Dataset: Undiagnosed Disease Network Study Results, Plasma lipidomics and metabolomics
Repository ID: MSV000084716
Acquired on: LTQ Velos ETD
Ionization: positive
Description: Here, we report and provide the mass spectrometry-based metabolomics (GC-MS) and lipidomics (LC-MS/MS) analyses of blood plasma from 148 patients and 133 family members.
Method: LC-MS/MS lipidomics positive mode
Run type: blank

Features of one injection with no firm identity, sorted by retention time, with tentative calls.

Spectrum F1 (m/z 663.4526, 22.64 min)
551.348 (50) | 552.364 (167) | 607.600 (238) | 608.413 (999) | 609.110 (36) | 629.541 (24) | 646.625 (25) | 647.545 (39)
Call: Likely Tris(2,4-di-tert-butylphenyl)phosphate, CC(C)(C)c1ccc(OP(=O)(Oc2ccc(C(C)(C)C)cc2C(C)(C)C)Oc2ccc(C(C)(C)C)cc2C(C)(C)C)c(C(C)(C)C)c1 (C42H63O4P, [M+H]+). Class: Organic phosphoric acids and derivatives. This scan alone may not settle the call. Estimated probability 0.77.
Ranked candidates for C42H63O4P [M+H]+: Tris(2,4-di-tert-butylphenyl)phosphate, CC(C)(C)c1ccc(OP(=O)(Oc2ccc(C(C)(C)C)cc2C(C)(C)C)Oc2ccc(C(C)(C)C)cc2C(C)(C)C)c(C(C)(C)C)c1, p=0.77; none of these, p=0.23

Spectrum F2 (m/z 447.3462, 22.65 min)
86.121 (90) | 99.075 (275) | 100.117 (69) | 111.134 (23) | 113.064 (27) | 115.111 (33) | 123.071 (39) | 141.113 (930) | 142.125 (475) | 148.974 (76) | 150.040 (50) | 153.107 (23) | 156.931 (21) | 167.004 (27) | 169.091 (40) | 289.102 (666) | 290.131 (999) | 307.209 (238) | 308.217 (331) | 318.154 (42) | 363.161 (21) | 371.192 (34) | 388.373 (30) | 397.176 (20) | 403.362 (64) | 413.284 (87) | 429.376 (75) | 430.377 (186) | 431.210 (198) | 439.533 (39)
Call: Tentative composition C28H47O4+. This scan alone may not settle the call. Some main peaks are unassigned, so the spectrum may be mixed.

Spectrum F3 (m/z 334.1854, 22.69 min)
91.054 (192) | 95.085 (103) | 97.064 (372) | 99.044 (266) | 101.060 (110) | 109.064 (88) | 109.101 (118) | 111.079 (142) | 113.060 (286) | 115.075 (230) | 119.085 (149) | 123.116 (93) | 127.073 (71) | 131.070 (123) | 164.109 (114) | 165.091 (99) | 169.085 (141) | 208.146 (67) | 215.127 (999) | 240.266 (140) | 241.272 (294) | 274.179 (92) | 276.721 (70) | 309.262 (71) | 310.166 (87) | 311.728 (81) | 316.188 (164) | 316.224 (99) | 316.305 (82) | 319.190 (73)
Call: Tentative composition C15H28NO7+. The call may need more than this one scan. Estimated probability 0.82.
Peaks: 91.054 = C7H7+; 95.085 = C7H11+; 97.064 = C6H9O+; 99.044 = C5H7O2+; 101.060 = C5H9O2+; 109.064 = C7H9O+; 109.101 = C8H13+; 111.079 = C7H11O+; 113.060 = C6H9O2+; 115.075 = C6H11O2+; 119.085 = C9H11+; 123.116 = C9H15+; 131.070 = C6H11O3+; 165.091 = C10H13O2+; 169.085 = C9H13O3+; 215.127 = C11H19O4+

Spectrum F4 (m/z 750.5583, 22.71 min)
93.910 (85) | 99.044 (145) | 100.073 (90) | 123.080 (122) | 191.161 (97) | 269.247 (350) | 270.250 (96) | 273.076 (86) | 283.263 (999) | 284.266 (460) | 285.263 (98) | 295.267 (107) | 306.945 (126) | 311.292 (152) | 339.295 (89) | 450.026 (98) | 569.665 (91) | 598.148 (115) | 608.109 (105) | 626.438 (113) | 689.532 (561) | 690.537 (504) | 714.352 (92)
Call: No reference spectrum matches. No confident formula. Neutral losses: C2H4O2 to 690.537. By mass alone: 123.080 C8H11O+, 99.044 C5H7O2+.

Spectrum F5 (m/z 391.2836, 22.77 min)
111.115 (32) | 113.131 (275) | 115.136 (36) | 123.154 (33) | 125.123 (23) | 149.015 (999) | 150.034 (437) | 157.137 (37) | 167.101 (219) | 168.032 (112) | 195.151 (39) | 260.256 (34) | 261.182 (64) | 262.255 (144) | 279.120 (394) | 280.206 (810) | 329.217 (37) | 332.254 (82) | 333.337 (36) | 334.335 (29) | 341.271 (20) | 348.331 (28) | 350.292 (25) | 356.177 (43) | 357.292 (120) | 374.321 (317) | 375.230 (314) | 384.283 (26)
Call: Tentative composition C24H39O4+. This scan alone may not settle the call. Some main peaks are unassigned, so the spectrum may be mixed.

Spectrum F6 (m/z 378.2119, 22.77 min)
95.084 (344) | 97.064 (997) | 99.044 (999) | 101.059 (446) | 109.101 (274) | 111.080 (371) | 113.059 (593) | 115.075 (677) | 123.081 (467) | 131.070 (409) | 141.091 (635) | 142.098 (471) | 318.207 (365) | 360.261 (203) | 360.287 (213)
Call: Tentative composition C17H32NO8+. This scan alone may not settle the call. Estimated probability 0.79.
Peaks: 97.064 = C6H9O+; 99.044 = C5H7O2+; 101.059 = C5H9O2+; 109.101 = C8H13+; 111.080 = C7H11O+; 113.059 = C6H9O2+; 115.075 = C6H11O2+; 123.081 = C8H11O+; 131.070 = C6H11O3+; 141.091 = C8H13O2+

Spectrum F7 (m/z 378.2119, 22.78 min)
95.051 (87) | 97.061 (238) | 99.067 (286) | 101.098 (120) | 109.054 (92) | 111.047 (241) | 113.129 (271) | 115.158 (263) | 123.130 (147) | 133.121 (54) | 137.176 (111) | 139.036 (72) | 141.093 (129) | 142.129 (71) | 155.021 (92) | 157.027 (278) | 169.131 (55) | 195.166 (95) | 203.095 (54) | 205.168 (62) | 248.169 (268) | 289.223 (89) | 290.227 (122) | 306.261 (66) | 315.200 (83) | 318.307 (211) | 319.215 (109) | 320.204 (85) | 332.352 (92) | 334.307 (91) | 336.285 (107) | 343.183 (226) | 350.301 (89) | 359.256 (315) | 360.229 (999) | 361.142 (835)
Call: Tentative composition C17H32NO8+. This scan alone may not settle the call. Some main peaks are unassigned, so the spectrum may be mixed.

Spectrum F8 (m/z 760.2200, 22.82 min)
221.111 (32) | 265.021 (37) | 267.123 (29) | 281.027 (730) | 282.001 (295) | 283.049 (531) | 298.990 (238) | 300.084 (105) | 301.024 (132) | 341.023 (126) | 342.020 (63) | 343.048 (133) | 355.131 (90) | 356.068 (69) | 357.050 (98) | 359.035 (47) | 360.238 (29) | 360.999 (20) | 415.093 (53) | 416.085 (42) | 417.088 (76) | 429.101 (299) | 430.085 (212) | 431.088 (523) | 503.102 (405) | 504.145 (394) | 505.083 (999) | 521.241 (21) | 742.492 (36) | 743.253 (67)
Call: Likely siloxane background ion. This scan alone may not settle the call. Estimated probability 0.93.
